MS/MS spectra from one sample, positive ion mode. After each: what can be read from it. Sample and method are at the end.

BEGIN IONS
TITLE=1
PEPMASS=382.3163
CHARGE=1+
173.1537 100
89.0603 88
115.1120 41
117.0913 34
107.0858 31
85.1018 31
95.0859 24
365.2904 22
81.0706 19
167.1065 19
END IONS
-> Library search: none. No confident formula. Mass differences fit NH3 to 365.2904. Low-mass fragments fit 117.0913 C6H13O2+, 115.1120 C7H15O+, 89.0603 C4H9O2+. Eluted at 9.6 min.

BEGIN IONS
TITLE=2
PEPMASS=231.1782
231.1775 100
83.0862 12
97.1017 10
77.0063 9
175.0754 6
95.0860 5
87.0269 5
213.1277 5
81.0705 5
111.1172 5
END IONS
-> Tentative composition C13H27OS+. The call may need more than this one scan. Estimated probability 0.84. Eluted at 9.9 min.

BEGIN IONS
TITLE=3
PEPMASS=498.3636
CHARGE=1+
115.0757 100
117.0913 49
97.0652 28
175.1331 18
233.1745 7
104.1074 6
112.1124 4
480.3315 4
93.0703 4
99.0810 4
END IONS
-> Peaks explained: 117.0913 C6H13O2+, 115.0757 C6H11O2+, 97.0652 C6H9O+. Likely formula C24H48O9 ([M+NH4]+, ion C24H52NO9+). Estimated probability 0.89. Eluted at 8.0 min.

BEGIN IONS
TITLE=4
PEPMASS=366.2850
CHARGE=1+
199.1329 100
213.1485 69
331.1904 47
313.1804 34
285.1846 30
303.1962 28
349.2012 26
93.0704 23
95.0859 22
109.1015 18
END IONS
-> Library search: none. No confident formula. Low-mass fragments fit 109.1015 C8H13+, 95.0859 C7H11+, 93.0704 C7H9+. Eluted at 9.1 min.

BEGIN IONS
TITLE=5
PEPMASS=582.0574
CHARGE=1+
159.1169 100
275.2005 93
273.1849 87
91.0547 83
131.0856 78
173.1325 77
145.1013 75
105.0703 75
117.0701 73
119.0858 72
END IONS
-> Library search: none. No confident formula. Low-mass fragments fit 159.1169 C12H15+, 131.0856 C10H11+, 91.0547 C7H7+. Eluted at 9.7 min.

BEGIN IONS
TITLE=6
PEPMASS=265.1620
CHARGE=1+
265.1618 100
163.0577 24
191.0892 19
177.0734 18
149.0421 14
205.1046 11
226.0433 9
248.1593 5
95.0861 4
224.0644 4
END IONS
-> Main product ions: 191.0892 C12H15S+, 177.0734 C11H13S+, 163.0577 C10H11S+, 149.0421 C9H9S+. Tentative composition C16H25OS+. Estimated probability 0.89. Eluted at 9.9 min.

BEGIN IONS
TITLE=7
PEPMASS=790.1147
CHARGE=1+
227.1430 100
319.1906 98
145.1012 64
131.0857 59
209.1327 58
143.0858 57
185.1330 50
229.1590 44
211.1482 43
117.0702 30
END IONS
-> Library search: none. No confident formula. Low-mass fragments fit 145.1012 C11H13+, 143.0858 C11H11+, 131.0857 C10H11+. Eluted at 7.5 min.

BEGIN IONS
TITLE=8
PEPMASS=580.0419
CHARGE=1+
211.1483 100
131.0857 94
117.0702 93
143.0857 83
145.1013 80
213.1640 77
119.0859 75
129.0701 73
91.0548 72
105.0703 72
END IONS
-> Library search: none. No confident formula. Low-mass fragments fit 143.0857 C11H11+, 131.0857 C10H11+, 117.0702 C9H9+. Eluted at 9.6 min.

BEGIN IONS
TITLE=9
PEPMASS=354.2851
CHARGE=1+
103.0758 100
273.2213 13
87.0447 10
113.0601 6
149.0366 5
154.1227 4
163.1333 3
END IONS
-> Fragment formulas: 103.0758 C5H11O2+, 87.0447 C4H7O2+. Likely formula C17H36O6 ([M+NH4]+, ion C17H40NO6+). Estimated probability 0.87. Eluted at 9.7 min.
Candidates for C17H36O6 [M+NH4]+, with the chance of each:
  CCCCOCCOCCOCOCCOCCOCCCC 0.48
  CC(C)COCCOCCOCOCCOCCOCC(C)C 0.12
  not listed 0.40

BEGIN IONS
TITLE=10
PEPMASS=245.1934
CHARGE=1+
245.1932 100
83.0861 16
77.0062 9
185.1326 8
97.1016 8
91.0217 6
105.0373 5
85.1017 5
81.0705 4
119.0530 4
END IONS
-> Fragment formulas: 97.1016 C7H13+, 91.0217 C3H7OS+, 83.0861 C6H11+, 77.0062 C2H5OS+. Likely formula C14H28OS ([M+H]+, ion C14H29OS+). Estimated probability 0.86. Eluted at 10.0 min.

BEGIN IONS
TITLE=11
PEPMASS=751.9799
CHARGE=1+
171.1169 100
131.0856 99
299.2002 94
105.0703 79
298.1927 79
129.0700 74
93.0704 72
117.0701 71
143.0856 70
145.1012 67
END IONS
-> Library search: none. No confident formula. Low-mass fragments fit 171.1169 C13H15+, 131.0856 C10H11+, 105.0703 C8H9+. Eluted at 9.6 min.

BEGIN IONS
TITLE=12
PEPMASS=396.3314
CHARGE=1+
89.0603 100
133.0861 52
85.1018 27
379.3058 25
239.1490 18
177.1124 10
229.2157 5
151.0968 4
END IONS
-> Assigned ions: 133.0861 C6H13O3+, 89.0603 C4H9O2+. Tentatively 2-[2-[2-[2-(2-decoxyethoxy)ethoxy]ethoxy]ethoxy]ethanol, CCCCCCCCCCOCCOCCOCCOCCOCCO or a related isomer (C20H42O6, [M+NH4]+). Estimated probability 0.51. Eluted at 10.5 min.
Candidates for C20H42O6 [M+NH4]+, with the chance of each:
  2-[2-[2-[2-(2-decoxyethoxy)ethoxy]ethoxy]ethoxy]ethanol, CCCCCCCCCCOCCOCCOCCOCCOCCO 0.51
  CCCCC(C)CCCCOCCOCCOCCOCCOCCO 0.06
  CCCCCCC(C)CCOCCOCCOCCOCCOCCO 0.05
  CC(C)CCCCCCCOCCOCCOCCOCCOCCO 0.04
  CCCCCC(C)CCCOCCOCCOCCOCCOCCO 0.04
  not listed 0.30

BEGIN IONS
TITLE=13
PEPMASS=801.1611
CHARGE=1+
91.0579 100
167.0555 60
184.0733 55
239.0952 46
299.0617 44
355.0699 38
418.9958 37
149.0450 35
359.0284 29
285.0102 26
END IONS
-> Reads as siloxane background ion. Estimated probability 0.95. Eluted at 11.3 min.

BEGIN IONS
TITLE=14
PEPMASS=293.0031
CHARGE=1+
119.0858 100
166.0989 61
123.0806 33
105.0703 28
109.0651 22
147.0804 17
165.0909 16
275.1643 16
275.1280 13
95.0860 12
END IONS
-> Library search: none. No confident formula. Eluted at 6.7 min.

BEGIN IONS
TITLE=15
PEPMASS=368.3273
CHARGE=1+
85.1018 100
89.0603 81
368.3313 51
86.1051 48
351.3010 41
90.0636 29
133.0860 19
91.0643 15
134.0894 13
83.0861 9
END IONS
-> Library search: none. No confident formula. Mass differences fit NH3 to 351.3010. Low-mass fragments fit 133.0860 C6H13O3+, 89.0603 C4H9O2+, 85.1018 C6H13+. Eluted at 10.5 min.

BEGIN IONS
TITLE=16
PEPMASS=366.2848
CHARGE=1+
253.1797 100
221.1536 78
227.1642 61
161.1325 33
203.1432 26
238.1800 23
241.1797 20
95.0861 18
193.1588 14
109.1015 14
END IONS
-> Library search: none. Tentative formulas, best first: C18H40NO6+ 0.29. Low-mass fragments fit 161.1325 C12H17+, 109.1015 C8H13+, 95.0861 C7H11+. Eluted at 10.2 min.

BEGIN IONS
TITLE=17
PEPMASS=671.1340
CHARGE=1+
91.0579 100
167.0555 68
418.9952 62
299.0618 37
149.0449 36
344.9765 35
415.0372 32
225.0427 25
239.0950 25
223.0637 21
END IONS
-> Reads as siloxane background ion. Estimated probability 0.95. Eluted at 10.9 min.

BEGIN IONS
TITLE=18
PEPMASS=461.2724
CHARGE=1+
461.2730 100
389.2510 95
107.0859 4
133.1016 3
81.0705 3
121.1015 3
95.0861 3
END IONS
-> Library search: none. Tentative formulas, best first: C27H41O4S+ 0.15. Eluted at 7.3 min.

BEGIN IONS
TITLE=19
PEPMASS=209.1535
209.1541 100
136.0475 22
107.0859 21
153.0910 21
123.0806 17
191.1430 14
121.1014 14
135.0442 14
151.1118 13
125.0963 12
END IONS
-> Main product ions: 191.1430 C13H19O+, 153.0910 C9H13O2+, 123.0806 C8H11O+, 107.0859 C8H11+. The ion is C13H21O2+. Estimated probability 1.00. Eluted at 7.1 min.

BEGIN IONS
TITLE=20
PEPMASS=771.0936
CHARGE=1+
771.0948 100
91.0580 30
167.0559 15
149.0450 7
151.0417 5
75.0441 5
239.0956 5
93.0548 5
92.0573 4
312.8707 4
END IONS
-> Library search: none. No confident formula. Low-mass fragments fit 149.0450 C5H9O5+, 93.0548 C3H9O3+, 75.0441 C3H7O2+. Eluted at 11.0 min.

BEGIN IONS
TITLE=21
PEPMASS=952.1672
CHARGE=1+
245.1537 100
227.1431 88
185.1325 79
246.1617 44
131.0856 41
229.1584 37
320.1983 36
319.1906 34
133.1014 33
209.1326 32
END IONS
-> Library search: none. No confident formula. Low-mass fragments fit 133.1014 C10H13+, 131.0856 C10H11+. Eluted at 7.2 min.

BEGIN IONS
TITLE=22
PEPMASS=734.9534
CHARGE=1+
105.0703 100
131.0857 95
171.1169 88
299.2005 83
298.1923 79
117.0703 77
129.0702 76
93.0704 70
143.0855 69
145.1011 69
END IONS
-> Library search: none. No confident formula. Low-mass fragments fit 171.1169 C13H15+, 131.0857 C10H11+, 105.0703 C8H9+. Eluted at 9.7 min.

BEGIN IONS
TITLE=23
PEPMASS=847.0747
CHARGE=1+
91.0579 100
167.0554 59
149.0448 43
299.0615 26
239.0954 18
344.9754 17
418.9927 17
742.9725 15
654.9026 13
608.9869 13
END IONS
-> Reads as siloxane background ion. Estimated probability 0.95. Eluted at 11.3 min.

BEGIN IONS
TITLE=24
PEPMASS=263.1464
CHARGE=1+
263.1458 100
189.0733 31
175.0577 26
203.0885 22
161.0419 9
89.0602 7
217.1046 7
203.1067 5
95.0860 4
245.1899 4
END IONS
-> Peaks explained: 203.0885 C13H15S+, 189.0733 C12H13S+, 175.0577 C11H11S+, 161.0419 C10H9S+. Likely formula C16H22OS ([M+H]+, ion C16H23OS+). Estimated probability 0.79. Eluted at 9.6 min.
Candidates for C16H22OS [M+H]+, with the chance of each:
  CC1(C)CCCC2(C)c3ccccc3S(=O)CC12 (in silico) 0.11
  not listed 0.89

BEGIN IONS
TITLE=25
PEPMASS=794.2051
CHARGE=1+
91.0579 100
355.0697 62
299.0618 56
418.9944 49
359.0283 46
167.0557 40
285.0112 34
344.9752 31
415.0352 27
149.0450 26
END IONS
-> Reads as siloxane background ion. Estimated probability 0.95. Eluted at 11.3 min.

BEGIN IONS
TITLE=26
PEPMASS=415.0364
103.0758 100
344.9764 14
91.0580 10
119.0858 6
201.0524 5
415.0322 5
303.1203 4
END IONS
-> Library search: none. No confident formula. Low-mass fragments fit 119.0858 C9H11+, 103.0758 C5H11O2+. Eluted at 9.5 min.

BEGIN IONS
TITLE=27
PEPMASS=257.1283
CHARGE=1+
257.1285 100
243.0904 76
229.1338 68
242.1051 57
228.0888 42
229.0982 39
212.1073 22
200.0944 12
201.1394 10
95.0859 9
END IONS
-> Assigned ions: 229.1338 C14H17N2O+, 229.0982 C13H13N2O2+, 212.1073 C14H14NO+, 201.1394 C13H17N2+, 95.0859 C7H11+. The ion is C15H17N2O2+. Estimated probability 1.00. Eluted at 7.1 min.

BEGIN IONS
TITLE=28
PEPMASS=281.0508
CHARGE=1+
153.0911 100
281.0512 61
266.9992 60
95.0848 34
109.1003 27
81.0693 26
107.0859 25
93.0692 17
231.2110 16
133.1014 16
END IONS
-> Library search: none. No confident formula. Eluted at 10.4 min.

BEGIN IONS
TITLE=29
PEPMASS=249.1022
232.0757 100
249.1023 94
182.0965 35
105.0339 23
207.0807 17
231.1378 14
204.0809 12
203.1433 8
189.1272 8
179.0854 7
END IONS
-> Tentatively 2-cyano-3,3-diphenylprop-2-enamide, N#CC(C(N)=O)=C(c1ccccc1)c1ccccc1 or a related isomer (C16H12N2O, [M+H]+). Estimated probability 0.51. Eluted at 7.4 min.
Candidates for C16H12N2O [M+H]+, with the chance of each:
  2-cyano-3,3-diphenylprop-2-enamide, N#CC(C(N)=O)=C(c1ccccc1)c1ccccc1 0.27
  not listed 0.73

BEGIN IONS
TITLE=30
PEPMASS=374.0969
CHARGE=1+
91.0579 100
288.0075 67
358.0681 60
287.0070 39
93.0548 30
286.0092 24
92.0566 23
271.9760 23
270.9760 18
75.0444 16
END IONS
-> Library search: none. No confident formula. Low-mass fragments fit 93.0548 C3H9O3+, 75.0444 C3H7O2+. Eluted at 11.1 min.

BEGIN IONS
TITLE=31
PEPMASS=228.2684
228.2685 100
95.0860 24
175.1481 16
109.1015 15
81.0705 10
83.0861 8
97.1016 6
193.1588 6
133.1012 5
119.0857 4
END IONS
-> Assigned ions: 97.1016 C7H13+, 83.0861 C6H11+. Tentative composition C15H34N+. Eluted at 9.5 min.

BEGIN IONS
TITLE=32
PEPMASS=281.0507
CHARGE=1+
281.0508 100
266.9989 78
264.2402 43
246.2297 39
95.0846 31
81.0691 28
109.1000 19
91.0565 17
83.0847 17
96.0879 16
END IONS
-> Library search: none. No confident formula. Eluted at 10.8 min.

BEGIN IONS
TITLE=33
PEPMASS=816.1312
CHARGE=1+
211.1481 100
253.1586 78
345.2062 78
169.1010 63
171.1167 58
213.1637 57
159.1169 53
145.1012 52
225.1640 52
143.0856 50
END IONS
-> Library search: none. No confident formula. Low-mass fragments fit 171.1167 C13H15+, 169.1010 C13H13+, 159.1169 C12H15+. Eluted at 8.0 min.

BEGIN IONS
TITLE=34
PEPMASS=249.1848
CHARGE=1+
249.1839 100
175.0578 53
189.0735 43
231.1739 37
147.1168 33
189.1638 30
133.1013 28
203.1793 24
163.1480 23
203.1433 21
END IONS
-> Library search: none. No confident formula. Mass differences fit H2O to 231.1739, CH2O2 to 203.1793, C2H6O to 203.1433, C2H4O2 to 189.1638. Low-mass fragments fit 163.1480 C12H19+, 147.1168 C11H15+, 133.1013 C10H13+. Eluted at 8.9 min.

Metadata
Source given for the study: environmental samples
Mass spectrometer: Q Exactive
Preparation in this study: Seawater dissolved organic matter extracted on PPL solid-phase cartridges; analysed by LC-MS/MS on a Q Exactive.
Sample metadata: setting: coastal survey (SMART); material: seawater dissolved organic matter (PPL extract); extract: PPL solid phase extraction
Title: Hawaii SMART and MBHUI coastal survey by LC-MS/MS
